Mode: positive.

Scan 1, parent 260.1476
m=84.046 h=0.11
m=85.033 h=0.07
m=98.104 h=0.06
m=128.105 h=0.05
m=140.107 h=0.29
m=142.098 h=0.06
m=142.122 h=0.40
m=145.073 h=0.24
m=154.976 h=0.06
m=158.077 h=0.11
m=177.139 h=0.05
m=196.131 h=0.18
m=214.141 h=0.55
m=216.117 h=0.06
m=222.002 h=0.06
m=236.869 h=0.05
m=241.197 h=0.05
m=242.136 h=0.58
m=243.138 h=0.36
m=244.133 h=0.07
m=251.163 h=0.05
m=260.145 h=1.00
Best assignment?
Mass differences fit H2O to 242.136, CH2O2 to 214.141, CH2O2 + H2O to 196.131. Low-mass fragments fit 140.107 C8H14NO+. No formula scored well. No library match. Retention 0.5 min.

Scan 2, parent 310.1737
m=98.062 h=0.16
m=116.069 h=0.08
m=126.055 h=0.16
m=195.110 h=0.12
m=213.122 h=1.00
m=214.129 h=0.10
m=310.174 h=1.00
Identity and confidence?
Low-mass fragments fit 126.055 C6H8NO2+, 116.069 C5H10NO2+. No formula scored well. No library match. Retention 0.6 min.

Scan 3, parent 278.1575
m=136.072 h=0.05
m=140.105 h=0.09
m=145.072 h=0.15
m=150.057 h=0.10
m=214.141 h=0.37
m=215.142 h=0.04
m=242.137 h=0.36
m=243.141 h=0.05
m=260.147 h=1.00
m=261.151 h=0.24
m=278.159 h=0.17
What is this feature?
Mass differences fit H2O to 260.147, 2 H2O to 242.137, CH2O2 + H2O to 214.141. No formula scored well. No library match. Retention 0.6 min.

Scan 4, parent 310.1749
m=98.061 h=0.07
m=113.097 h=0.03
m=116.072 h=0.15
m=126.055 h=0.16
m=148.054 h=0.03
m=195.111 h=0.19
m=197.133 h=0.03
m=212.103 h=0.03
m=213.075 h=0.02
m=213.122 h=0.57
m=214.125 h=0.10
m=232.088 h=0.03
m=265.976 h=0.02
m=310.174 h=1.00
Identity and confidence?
Fragment formulas: 213.122 C10H17N2O3+, 195.111 C10H15N2O2+, 126.055 C6H8NO2+, 98.061 C5H8NO+. Likely Pro-Pro-Pro, O=C(O)C1CCCN1C(=O)C1CCCN1C(=O)C1CCCN1 or a close isomer (C15H23N3O4, [M+H]+). (p = 0.73). Retention 0.6 min.
Possible structures for C15H23N3O4 [M+H]+ (probability): Pro-Pro-Pro, O=C(O)C1CCCN1C(=O)C1CCCN1C(=O)C1CCCN1, p=0.73; other, p=0.27

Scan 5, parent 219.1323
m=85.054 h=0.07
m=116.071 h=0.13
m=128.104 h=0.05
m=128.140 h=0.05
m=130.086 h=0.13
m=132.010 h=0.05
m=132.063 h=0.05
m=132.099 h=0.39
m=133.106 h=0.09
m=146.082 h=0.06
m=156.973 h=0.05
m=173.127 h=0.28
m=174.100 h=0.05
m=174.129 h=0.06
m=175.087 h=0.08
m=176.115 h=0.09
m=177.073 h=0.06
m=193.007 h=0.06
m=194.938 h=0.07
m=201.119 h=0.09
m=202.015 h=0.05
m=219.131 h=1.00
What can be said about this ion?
Mass differences fit CH2O2 to 173.127. Ion formula C9H19N2O4+; adduct and structure open. This scan alone may not settle the call. Retention 0.6 min.

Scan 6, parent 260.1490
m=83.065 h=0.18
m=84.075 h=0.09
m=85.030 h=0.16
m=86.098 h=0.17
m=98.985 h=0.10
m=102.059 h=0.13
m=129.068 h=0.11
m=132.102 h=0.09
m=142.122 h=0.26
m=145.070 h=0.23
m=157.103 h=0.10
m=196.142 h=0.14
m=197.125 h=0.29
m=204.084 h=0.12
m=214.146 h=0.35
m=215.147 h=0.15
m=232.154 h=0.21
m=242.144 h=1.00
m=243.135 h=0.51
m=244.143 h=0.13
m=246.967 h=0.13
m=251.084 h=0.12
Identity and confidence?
Mass differences fit CO to 232.154, C4H8 to 204.084. Fragments: 232.154 C11H22NO4+, 142.122 C8H16NO+, 132.102 C6H14NO2+. Ion formula probably C12H22NO5+. Some main peaks are unassigned, so the spectrum may be mixed. Retention 0.6 min.

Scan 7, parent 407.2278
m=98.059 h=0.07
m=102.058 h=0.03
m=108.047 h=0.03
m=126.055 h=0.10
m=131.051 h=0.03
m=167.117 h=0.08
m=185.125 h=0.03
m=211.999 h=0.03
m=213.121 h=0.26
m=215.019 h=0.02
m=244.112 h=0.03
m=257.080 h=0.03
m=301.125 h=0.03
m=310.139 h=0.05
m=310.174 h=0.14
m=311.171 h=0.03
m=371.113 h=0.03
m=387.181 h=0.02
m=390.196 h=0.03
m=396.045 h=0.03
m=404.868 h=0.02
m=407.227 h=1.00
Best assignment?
Peaks explained: 310.174 C15H24N3O4+, 213.121 C10H17N2O3+. Ion formula probably C20H31N4O5+. (p = 0.59). Retention 0.6 min.
Possible structures for C20H30N4O5 [M+H]+ (probability): O=C(O)C1CCCN1C(=O)C1CCCN1C(=O)C1CCCN1C(=O)C1CCCN1 (in silico), p=0.12; O=C(OC(=O)C1CCCN1C(=O)C1CCCN1)C1CCCN1C(=O)C1CCCN1, p=0.06; other, p=0.82

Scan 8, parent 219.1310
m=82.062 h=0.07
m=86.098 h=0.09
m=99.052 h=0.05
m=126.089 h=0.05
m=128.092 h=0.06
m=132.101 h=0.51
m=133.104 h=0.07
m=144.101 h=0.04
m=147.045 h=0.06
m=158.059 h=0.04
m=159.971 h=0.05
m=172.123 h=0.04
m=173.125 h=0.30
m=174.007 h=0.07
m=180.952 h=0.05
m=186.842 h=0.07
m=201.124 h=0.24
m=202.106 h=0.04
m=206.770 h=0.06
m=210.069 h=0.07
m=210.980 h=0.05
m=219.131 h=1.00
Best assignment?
Mass differences fit CH2O2 to 173.125. No formula scored well. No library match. Retention 0.6 min.

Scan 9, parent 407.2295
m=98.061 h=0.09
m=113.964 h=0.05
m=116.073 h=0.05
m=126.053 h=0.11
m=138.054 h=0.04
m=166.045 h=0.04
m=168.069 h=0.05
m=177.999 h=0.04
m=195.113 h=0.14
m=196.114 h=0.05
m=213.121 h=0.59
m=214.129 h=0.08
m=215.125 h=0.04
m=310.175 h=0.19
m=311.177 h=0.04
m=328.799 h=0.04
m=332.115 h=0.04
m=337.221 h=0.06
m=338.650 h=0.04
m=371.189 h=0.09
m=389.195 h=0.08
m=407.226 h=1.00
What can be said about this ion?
Ion formula probably C20H31N4O5+. This scan alone may not settle the call. Retention 0.6 min.

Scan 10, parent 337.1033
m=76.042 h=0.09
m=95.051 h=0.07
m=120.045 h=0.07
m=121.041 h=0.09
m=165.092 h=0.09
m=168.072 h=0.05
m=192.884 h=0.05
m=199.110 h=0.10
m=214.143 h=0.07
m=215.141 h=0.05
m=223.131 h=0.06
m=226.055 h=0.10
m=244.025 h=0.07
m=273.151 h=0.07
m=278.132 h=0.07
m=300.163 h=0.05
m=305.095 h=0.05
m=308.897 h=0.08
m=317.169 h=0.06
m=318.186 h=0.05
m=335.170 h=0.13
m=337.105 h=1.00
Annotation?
Ion formula probably C18H18NaO5+. This ion alone may not settle the call. Retention 0.6 min.

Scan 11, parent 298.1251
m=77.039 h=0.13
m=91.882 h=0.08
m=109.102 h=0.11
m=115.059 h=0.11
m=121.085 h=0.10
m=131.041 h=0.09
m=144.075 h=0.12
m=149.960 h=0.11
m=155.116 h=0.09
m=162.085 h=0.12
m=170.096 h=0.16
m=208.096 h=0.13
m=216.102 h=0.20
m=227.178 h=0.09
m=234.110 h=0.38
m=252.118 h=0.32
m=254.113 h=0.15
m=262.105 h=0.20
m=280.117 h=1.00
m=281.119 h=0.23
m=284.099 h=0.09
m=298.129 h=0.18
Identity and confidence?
Mass differences fit CH2O2 to 252.118. Low-mass fragments fit 170.096 C12H12N+, 144.075 C5H10N3O2+, 77.039 C6H5+. No formula scored well. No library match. Retention 0.6 min.

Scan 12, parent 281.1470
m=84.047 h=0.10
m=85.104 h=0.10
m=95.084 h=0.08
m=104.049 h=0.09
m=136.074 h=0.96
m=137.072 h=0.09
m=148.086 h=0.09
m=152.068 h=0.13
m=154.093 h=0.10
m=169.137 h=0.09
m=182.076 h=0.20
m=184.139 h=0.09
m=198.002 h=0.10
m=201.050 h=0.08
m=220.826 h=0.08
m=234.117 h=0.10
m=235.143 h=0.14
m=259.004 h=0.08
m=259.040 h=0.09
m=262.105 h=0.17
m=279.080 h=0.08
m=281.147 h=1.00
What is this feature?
No formula scored well. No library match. Retention 0.6 min.

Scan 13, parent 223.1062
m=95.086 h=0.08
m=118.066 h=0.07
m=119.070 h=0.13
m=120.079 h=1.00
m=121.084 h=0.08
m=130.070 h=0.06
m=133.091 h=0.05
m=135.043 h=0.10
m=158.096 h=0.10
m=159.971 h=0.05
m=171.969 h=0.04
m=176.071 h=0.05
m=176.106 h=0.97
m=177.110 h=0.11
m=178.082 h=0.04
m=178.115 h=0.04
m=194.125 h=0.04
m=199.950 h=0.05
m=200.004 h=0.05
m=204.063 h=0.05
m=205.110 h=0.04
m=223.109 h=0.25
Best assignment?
Peaks explained: 135.043 C8H7O2+, 120.079 C8H10N+, 119.070 C5H11O3+, 95.086 C7H11+. Ion C11H15N2O3+, likely [M+H]+ of C11H14N2O3; structure open. Retention 0.7 min.

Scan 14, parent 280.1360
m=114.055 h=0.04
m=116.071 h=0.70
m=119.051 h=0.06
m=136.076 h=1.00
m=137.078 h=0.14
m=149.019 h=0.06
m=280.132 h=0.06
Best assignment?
Low-mass fragments fit 116.071 C5H10NO2+. Formula candidates: C15H22NO2S+ (47% of fragment height). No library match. Retention 0.7 min.

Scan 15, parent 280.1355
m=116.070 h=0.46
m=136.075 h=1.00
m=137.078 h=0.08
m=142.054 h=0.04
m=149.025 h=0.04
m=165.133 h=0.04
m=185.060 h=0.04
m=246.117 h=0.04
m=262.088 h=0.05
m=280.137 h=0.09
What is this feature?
Low-mass fragments fit 116.070 C5H10NO2+. Formula candidates: C15H22NO2S+ (50% of fragment height). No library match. Retention 0.7 min.

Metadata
Organism or sample type: Homo sapiens
Mass spectrometer: impact
Study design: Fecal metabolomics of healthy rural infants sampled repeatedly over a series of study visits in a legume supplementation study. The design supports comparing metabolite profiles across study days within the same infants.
Material: feces
Extract: ethanol-water (9:1)
Method: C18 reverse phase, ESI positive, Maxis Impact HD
Time: day 12
Clinical group: healthy
Title: Malawi Legume Study
